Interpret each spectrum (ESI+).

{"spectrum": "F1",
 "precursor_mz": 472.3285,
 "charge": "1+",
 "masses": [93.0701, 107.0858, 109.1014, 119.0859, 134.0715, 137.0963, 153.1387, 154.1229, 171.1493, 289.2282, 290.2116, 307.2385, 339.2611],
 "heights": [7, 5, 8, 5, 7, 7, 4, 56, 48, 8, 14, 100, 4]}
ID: Fragments with one fitting formula: 171.1493 C9H19N2O+, 154.1229 C9H16NO+, 137.0963 C9H13O+, 134.0715 C7H8N3+, 109.1014 C8H13+, 93.0701 C7H9+. Candidate ion formulas, none certain: C26H42N5O3+, score 0.29. Retention time: 9.3 min.

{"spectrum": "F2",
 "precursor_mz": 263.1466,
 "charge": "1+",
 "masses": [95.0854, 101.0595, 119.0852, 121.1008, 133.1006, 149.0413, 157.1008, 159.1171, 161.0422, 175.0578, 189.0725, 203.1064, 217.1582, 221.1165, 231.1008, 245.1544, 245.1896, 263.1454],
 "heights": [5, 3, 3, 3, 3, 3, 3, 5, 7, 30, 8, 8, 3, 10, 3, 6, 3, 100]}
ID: Tentative composition C16H23OS+. This spectrum alone may not be enough to confirm it. Retention time: 9.3 min.
Assigned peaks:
m/z 95.0854 C7H11+ (loss of C9H12OS)
m/z 119.0852 C9H11+ (loss of C7H12OS)
m/z 121.1008 C9H13+ (loss of C7H10OS)
m/z 133.1006 C10H13+ (loss of C6H10OS)
m/z 149.0413 C9H9S+ (loss of C7H14O)
m/z 157.1008 C12H13+ (loss of C4H10OS)
m/z 159.1171 C12H15+ (loss of C4H8OS)
m/z 161.0422 C10H9S+ (loss of C6H14O)
m/z 175.0578 C11H11S+ (loss of C5H12O)
m/z 189.0725 C12H13S+ (loss of C4H10O)
m/z 217.1582 C15H21O+ (loss of CH2S)
m/z 263.1454 C16H23OS+ precursor

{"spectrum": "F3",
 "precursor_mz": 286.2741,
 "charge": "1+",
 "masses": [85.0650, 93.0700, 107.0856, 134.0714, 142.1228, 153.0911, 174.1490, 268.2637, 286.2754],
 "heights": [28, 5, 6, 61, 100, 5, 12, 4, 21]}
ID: Likely formula C17H35NO2 ([M+H]+, ion C17H36NO2+). Retention time: 9.3 min.
Assigned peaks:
m/z 85.0650 C5H9O+
m/z 93.0700 C7H9+ (loss of C10H27NO2)
m/z 107.0856 C8H11+ (loss of C9H25NO2)
m/z 142.1228 C8H16NO+ (loss of C9H20O)
m/z 174.1490 C9H20NO2+ (loss of C8H16)
m/z 268.2637 C17H34NO+ (loss of H2O)
m/z 286.2754 C17H36NO2+ precursor

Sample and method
Source given for the study: environmental samples
Acquired on: Q Exactive
Setting: coral reef
Material: reef water dissolved organic matter
Study: Moorea2021 Diel PearlJam Recharge
